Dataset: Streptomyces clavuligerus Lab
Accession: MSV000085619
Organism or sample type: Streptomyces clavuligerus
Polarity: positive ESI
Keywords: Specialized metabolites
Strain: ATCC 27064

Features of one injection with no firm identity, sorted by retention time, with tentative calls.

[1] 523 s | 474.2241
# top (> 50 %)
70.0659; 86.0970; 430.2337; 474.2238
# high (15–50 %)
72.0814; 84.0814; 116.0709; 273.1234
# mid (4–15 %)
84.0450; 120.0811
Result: Small ions: 120.0811 C8H10N+, 116.0709 C5H10NO2+, 86.0970 C5H12N+, 84.0814 C5H10N+.

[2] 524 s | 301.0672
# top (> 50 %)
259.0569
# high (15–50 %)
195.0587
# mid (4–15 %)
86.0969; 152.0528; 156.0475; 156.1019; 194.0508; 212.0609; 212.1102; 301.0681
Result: Candidate ion formulas, none certain: C12H17N2O3S2+ 0.58. Top candidate: [M+H]+ of C12H16N2O3S2. Under C12H17N2O3S2+: fragment formulas: 259.0569 C10H15N2O2S2+, 195.0587 C9H11N2OS+, 156.1019 C8H14NO2+, 156.0475 C7H10NOS+, 152.0528 C8H10NS+, 86.0969 C5H12N+. Neutral losses: C2H2O to 259.0569.

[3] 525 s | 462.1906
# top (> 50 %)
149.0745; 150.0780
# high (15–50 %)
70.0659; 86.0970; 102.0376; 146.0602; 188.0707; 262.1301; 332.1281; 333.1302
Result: Small ions: 150.0780 C6H8N5+, 86.0970 C5H12N+.
